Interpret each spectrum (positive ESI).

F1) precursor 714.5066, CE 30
VERY STRONG (> 60 %) at m/z 184.0732 [C5H15NO4P+].
What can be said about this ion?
Tentative composition C39H73NO8P+. Eluted at 7.1 min.

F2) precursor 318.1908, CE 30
VERY STRONG (> 60 %) at m/z 97.0647 [C6H9O+].
STRONG (25–60 %) at m/z 72.9220, 99.0439 [C5H7O2+], 101.0597 [C5H9O2+], 115.0753 [C6H11O2+], 146.0044, 306.8832.
Which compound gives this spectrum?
Tentative composition C15H28NO6+. A better scan would help confirm this. (p = 0.77). Eluted at 7.1 min.

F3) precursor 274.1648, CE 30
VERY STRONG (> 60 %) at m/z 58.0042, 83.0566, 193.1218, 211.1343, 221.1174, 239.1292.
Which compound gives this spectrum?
Tentative composition C13H24NO5+. A better scan would help confirm this. Eluted at 7.1 min.

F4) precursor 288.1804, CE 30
VERY STRONG (> 60 %) at m/z 106.0861 [C4H12NO2+].
STRONG (25–60 %) at m/z 88.0753 [C4H10NO+].
MEDIUM (5–25 %) at m/z 53.9628, 113.0597 [C6H9O2+], 114.9735, 227.2029.
What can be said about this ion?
The ion is C14H26NO5+. A better scan would help confirm this. (p = 0.96) The spectrum may be mixed. Eluted at 7.1 min.

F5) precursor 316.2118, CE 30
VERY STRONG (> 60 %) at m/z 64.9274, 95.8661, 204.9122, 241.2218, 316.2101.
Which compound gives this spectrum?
Tentative composition C16H30NO5+. A better scan would help confirm this. Much of the strong signal is not assigned to this ion. Eluted at 7.1 min.

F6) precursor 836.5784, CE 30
VERY STRONG (> 60 %) at m/z 184.0732 [C5H15NO4P+].
WEAK (≤ 5 %) at m/z 184.0523, 185.0769.
What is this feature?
Tentative composition C47H83NO9P+. Eluted at 7.1 min.

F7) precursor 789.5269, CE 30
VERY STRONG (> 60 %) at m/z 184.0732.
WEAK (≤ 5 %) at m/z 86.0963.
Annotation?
Tentative composition C45H75NO8P+. Likely class: Glycerophospholipids. The selected precursor is its M+1 isotope peak. (p = 0.85). Eluted at 7.1 min.

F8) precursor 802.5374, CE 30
VERY STRONG (> 60 %) at m/z 184.0733 [C5H15NO4P+].
WEAK (≤ 5 %) at m/z 86.0963.
What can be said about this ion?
Likely formula C46H76NO8P ([M+H]+, ion C46H77NO8P+). Likely class: Glycerophospholipids. (p = 0.85). Eluted at 7.1 min.

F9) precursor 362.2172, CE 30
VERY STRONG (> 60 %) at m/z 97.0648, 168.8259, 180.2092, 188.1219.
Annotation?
The ion is C17H32NO7+. A better scan would help confirm this. Much of the strong signal is not assigned to this ion. Eluted at 7.1 min.

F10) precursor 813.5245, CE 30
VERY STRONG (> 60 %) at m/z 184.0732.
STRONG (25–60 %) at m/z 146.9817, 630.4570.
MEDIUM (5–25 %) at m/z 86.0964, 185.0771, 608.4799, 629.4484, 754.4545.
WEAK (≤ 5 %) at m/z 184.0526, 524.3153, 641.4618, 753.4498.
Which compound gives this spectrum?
The ion is C45H76NNaO8P+. Likely class: Glycerophospholipids. The selected precursor is its M+1 isotope peak. (p = 0.96). Eluted at 7.1 min.

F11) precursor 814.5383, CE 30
VERY STRONG (> 60 %) at m/z 184.0732.
MEDIUM (5–25 %) at m/z 86.0964 [C5H12N+], 146.9819 [C2H5NaO4P+], 630.4577, 631.4617.
WEAK (≤ 5 %) at m/z 124.9994, 184.0520, 185.0768.
Best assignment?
Tentative composition C45H78NNaO8P+. Likely class: Glycerophospholipids. (p = 0.67). Eluted at 7.1 min.

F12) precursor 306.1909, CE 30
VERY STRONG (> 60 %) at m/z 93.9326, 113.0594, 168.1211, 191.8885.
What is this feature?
Tentative composition C14H28NO6+. A better scan would help confirm this. Much of the strong signal is not assigned to this ion. Eluted at 7.1 min.

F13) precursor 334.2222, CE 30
VERY STRONG (> 60 %) at m/z 97.0645 [C6H9O+], 101.0601 [C5H9O2+], 113.0591 [C6H9O2+], 115.0751 [C6H11O2+], 131.0700 [C6H11O3+].
STRONG (25–60 %) at m/z 95.0854 [C7H11+].
Annotation?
Likely formula C16H28O6 ([M+NH4]+, ion C16H32NO6+). (p = 0.74) The spectrum may be mixed. Eluted at 7.1 min.

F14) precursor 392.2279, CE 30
VERY STRONG (> 60 %) at m/z 149.0232 [C8H5O3+].
STRONG (25–60 %) at m/z 150.0262.
MEDIUM (5–25 %) at m/z 57.0700 [C4H9+], 71.0854 [C5H11+], 88.1118, 97.0653 [C6H9O+], 167.0334 [C8H7O4+], 243.2531.
WEAK (≤ 5 %) at m/z 273.0626.
What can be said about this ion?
Tentative composition C18H34NO8+. The call may need more than this one scan. (p = 0.73) The spectrum may be mixed. Eluted at 7.1 min.

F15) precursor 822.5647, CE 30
VERY STRONG (> 60 %) at m/z 184.0732 [C5H15NO4P+].
WEAK (≤ 5 %) at m/z 86.0963 [C5H12N+], 184.0521, 185.0771, 639.4907.
Best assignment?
Likely formula C46H80NO9P ([M+H]+, ion C46H81NO9P+). Likely class: Glycerophospholipids. (p = 0.86). Eluted at 7.1 min.

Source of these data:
Organism or sample type: Caenorhabditis elegans
Instrument: Thermo Orbitrap ID-X Tribrid
Run details: method: positive mode lipidomics, C18; medium: NGM plates with OP50, 51 mM NaCl; time: day 1 adult; material: whole worms (day 1 adults); genotype: wild type; sample source: C.Elegans tissue
Project: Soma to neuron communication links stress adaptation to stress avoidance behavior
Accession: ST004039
